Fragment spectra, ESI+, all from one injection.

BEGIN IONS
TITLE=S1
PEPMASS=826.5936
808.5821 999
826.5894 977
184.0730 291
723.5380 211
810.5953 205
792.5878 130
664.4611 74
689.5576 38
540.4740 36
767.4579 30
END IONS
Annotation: Tentatively the lipid PC 38:4;O (C46H84NO9P, [M+H]+). Another ion of the same compound would help confirm this. Confidence 0.62. RT 5.6 min.
Fragment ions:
  826.5894 C46H85NO9P+ (precursor)
  808.5821 C46H83NO8P+ loss of H2O
  184.0730 C5H15NO4P+

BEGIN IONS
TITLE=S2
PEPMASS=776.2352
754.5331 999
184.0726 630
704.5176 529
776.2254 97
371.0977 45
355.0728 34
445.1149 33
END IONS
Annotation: Reads as siloxane background ion. This scan alone may not settle the call. Confidence 0.93. RT 5.6 min.

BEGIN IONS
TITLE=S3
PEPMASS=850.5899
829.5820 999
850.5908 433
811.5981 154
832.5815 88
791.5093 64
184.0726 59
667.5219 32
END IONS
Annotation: Best ion formula, uncertain: C46H84NNaO9P+. What was isolated is the M+2 isotope of that ion. RT 5.6 min.

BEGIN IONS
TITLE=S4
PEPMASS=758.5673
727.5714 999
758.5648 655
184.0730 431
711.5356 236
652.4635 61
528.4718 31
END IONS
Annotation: The ion is C42H81NO8P+. RT 5.7 min.

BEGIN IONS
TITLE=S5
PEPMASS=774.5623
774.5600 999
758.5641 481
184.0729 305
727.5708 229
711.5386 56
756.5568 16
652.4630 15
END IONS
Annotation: Best ion formula, uncertain: C42H81NO9P+. RT 5.7 min.

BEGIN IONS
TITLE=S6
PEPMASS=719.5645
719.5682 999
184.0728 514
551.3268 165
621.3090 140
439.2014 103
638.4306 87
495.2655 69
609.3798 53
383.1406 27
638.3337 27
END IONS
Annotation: Best ion formula, uncertain: C39H80N2O7P+. This scan alone may not settle the call. RT 5.7 min.

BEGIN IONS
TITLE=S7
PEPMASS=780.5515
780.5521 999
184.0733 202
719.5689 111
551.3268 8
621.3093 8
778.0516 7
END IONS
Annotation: Best ion formula, uncertain: C42H80NNaO8P+. Another ion of the same compound would help confirm this. Confidence 0.86. RT 5.7 min.

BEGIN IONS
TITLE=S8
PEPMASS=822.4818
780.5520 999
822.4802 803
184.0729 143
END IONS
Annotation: Best ion formula, uncertain: C48H69KN3O6+. Another ion of the same compound would help confirm this. Some main peaks are unassigned, so the spectrum may be mixed. RT 5.7 min.

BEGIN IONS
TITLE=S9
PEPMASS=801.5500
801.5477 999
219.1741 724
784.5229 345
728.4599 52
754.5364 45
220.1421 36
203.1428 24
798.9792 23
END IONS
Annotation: Tentatively Irganox 3114, CC(C)(C)c1cc(Cn2c(=O)n(Cc3cc(C(C)(C)C)c(O)c(C(C)(C)C)c3)c(=O)n(Cc3cc(C(C)(C)C)c(O)c(C(C)(C)C)c3)c2=O)cc(C(C)(C)C)c1O (C48H69N3O6, [M+NH4]+). Class: Benzene and substituted derivatives. Confidence 0.66. RT 5.8 min.
Ranked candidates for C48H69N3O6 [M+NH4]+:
  Irganox 3114, CC(C)(C)c1cc(Cn2c(=O)n(Cc3cc(C(C)(C)C)c(O)c(C(C)(C)C)c3)c(=O)n(Cc3cc(C(C)(C)C)c(O)c(C(C)(C)C)c3)c2=O)cc(C(C)(C)C)c1O (0.66)
  not listed (0.34)
Fragment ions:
  801.5477 C48H73N4O6+ (precursor)
  784.5229 C48H70N3O6+ loss of NH3
  728.4599 C44H62N3O6+ loss of C4H11N
  219.1741 C15H23O+

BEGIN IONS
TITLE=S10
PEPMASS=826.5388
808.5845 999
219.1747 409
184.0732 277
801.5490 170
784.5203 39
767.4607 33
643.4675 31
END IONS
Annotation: Best ion formula, uncertain: C46H78NNaO8P+. This scan alone may not settle the call. RT 5.8 min.

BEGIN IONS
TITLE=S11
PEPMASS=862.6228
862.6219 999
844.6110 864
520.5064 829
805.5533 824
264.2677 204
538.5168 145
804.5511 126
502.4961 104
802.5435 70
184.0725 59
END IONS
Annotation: Tentatively the lipid Hex2Cer 34:1;O2 (C46H87NO13, [M+H]+). Confidence 0.65. RT 5.9 min.
Fragment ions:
  862.6219 C46H88NO13+ (precursor)
  844.6110 C46H86NO12+ loss of H2O
  805.5533 C42H79NO13+•
  804.5511 C42H78NO13+ loss of C4H10
  538.5168 C34H68NO3+
  520.5064 C34H66NO2+
  502.4961 C34H64NO+
  264.2677 C18H34N+

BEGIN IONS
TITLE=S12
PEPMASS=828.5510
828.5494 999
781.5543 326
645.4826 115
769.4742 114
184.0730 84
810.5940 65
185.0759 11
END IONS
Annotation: Best ion formula, uncertain: C46H80NNaO8P+. RT 6.1 min.

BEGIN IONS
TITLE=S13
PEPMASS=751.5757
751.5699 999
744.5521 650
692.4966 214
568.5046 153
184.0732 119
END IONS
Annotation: The ion is C41H81N2NaO6P+. RT 6.1 min.

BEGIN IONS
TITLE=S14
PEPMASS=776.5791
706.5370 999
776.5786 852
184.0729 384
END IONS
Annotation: Best ion formula, uncertain: C42H83NO9P+. Class: Glycerophospholipids. Confidence 0.53. RT 6.1 min.
Fragment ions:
  776.5786 C42H83NO9P+ (precursor)
  706.5370 C38H77NO8P+ loss of C4H6O
  184.0729 C5H15NO4P+

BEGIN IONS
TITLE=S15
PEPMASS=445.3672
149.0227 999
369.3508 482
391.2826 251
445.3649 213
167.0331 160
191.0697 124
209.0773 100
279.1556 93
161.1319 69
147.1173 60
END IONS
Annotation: Best ion formula, uncertain: C29H49O3+. Confidence 0.66. RT 6.2 min.
Fragment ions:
  445.3649 C29H49O3+ (precursor)
  369.3508 C27H45+ loss of C2H4O3
  191.0697 C11H11O3+
  161.1319 C12H17+
  149.0227 C8H5O3+
  147.1173 C11H15+

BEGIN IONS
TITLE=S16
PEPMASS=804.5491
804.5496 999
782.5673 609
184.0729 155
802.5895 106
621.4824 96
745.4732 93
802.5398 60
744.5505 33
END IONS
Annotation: The ion is C44H80NNaO8P+. RT 6.2 min.

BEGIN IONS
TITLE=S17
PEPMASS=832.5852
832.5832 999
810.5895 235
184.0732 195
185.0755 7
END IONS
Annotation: Best ion formula, uncertain: C48H83NO8P+. RT 6.5 min.

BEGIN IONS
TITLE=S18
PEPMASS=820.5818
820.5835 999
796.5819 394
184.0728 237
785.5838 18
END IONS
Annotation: Best ion formula, uncertain: C47H83NO8P+. RT 6.6 min.

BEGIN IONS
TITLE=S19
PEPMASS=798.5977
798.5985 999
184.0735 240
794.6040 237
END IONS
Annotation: Best ion formula, uncertain: C45H85NO8P+. RT 6.9 min.
Fragment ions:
  798.5985 C45H85NO8P+ (precursor)
  184.0735 C5H15NO4P+

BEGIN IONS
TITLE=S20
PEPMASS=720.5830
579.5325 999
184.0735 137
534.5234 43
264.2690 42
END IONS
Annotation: Best ion formula, uncertain: C40H83NO7P+. This scan alone may not settle the call. Confidence 0.54. RT 7.3 min.
Fragment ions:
  579.5325 C37H71O4+
  534.5234 C35H68NO2+
  264.2690 C18H34N+
  184.0735 C5H15NO4P+

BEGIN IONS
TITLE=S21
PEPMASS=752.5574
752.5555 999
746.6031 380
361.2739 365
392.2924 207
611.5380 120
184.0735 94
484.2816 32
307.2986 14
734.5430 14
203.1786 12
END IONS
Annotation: The ion is C43H79NO7P+. Class: Glycerophospholipids. Confidence 0.99. RT 7.4 min.
Fragment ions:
  752.5555 C43H79NO7P+ (precursor)
  611.5380 C41H71O3+
  484.2816 C25H43NO6P+
  361.2739 C23H37O3+
  184.0735 C5H15NO4P+

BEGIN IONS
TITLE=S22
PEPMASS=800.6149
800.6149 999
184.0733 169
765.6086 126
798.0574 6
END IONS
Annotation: C45H87NO8P+; most likely C45H86NO8P as [M+H]+. No structure assigned. Confidence 0.85. RT 7.5 min.
Fragment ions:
  800.6149 C45H87NO8P+ (precursor)
  184.0733 C5H15NO4P+

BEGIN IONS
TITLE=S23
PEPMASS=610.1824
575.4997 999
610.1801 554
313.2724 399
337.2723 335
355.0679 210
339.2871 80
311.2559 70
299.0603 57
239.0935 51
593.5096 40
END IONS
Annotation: Reads as siloxane background ion. This scan alone may not settle the call. Confidence 0.93. RT 7.6 min.

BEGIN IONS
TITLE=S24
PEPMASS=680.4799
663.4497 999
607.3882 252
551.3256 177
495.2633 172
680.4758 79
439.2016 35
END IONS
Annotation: Likely Tris(2,4-di-tert-butylphenyl)phosphate, CC(C)(C)c1ccc(OP(=O)(Oc2ccc(C(C)(C)C)cc2C(C)(C)C)Oc2ccc(C(C)(C)C)cc2C(C)(C)C)c(C(C)(C)C)c1 (C42H63O4P, [M+NH4]+). Confidence 0.73. RT 7.7 min.
Ranked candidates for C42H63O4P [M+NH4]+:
  Tris(2,4-di-tert-butylphenyl)phosphate, CC(C)(C)c1ccc(OP(=O)(Oc2ccc(C(C)(C)C)cc2C(C)(C)C)Oc2ccc(C(C)(C)C)cc2C(C)(C)C)c(C(C)(C)C)c1 (0.73)
  not listed (0.27)
Fragment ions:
  680.4758 C42H67NO4P+ (precursor)
  663.4497 C42H64O4P+ loss of NH3
  607.3882 C38H56O4P+ loss of C4H11N
  551.3256 C34H48O4P+
  495.2633 C30H40O4P+

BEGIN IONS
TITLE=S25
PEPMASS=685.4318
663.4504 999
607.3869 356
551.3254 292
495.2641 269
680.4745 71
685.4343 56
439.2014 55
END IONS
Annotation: Tentatively Tris(2,4-di-tert-butylphenyl)phosphate, CC(C)(C)c1ccc(OP(=O)(Oc2ccc(C(C)(C)C)cc2C(C)(C)C)Oc2ccc(C(C)(C)C)cc2C(C)(C)C)c(C(C)(C)C)c1 (C42H63O4P, [M+Na]+). Some main peaks are unassigned, so the spectrum may be mixed. RT 7.7 min.

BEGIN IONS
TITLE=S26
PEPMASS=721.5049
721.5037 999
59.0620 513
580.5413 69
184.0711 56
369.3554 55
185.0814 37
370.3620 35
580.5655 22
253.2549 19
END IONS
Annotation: Best ion formula, uncertain: C44H70N2O4P+. Another ion of the same compound would help confirm this. RT 7.7 min.

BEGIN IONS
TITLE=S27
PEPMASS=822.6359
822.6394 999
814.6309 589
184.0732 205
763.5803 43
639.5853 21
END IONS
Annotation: Best ion formula, uncertain: C48H89NO7P+. RT 7.8 min.

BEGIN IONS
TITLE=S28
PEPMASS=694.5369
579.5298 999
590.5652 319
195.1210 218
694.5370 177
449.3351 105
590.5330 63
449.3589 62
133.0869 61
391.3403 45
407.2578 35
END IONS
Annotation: Best ion formula, uncertain: C37H77NO8P+. RT 7.8 min.

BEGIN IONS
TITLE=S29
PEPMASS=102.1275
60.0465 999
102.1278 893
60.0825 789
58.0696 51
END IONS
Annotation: Best ion formula, uncertain: C6H16N+. Some main peaks are unassigned, so the spectrum may be mixed. RT 7.9 min.

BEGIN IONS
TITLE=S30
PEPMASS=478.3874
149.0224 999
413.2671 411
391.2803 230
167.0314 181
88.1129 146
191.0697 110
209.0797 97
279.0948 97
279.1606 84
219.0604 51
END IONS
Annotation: Best ion formula, uncertain: C29H52NO4+. This scan alone may not settle the call. Confidence 0.78. RT 7.9 min.
Fragment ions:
  279.1606 C16H23O4+
  209.0797 C11H13O4+
  191.0697 C11H11O3+
  149.0224 C8H5O3+
  88.1129 C5H14N+

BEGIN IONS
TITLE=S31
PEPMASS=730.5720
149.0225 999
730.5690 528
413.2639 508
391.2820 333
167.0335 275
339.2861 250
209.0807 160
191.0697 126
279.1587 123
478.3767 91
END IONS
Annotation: The ion is C41H81NO7P+. Class: Glycerophospholipids. This scan alone may not settle the call. Confidence 0.94. RT 7.9 min.
Fragment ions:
  730.5690 C41H81NO7P+ (precursor)
  413.2639 C19H42O7P+
  391.2820 C24H39O4+
  279.1587 C16H23O4+
  209.0807 C11H13O4+
  191.0697 C11H11O3+
  167.0335 C8H7O4+
  149.0225 C8H5O3+

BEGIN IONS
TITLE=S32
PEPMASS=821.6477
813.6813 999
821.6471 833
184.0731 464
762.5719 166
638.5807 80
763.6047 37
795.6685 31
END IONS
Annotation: Best ion formula, uncertain: C46H91N2NaO6P+. RT 7.9 min.

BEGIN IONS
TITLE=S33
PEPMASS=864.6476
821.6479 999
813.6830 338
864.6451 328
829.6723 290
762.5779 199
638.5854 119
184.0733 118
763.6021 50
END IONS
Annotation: The ion is C50H91NO8P+. This scan alone may not settle the call. RT 7.9 min.

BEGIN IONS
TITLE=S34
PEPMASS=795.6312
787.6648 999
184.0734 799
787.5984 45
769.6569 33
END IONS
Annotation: Best ion formula, uncertain: C44H89N2NaO6P+. This scan alone may not settle the call. Some main peaks are unassigned, so the spectrum may be mixed. RT 7.9 min.

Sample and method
Organism: Homo sapiens
Study design: Human plasma lipidomics after dietary interventions: a saturated versus monounsaturated fat diet for 4 weeks, or overfeeding for 2 weeks. Runs are mostly individual plasma samples plus reference pooled samples.
Material: plasma
Title: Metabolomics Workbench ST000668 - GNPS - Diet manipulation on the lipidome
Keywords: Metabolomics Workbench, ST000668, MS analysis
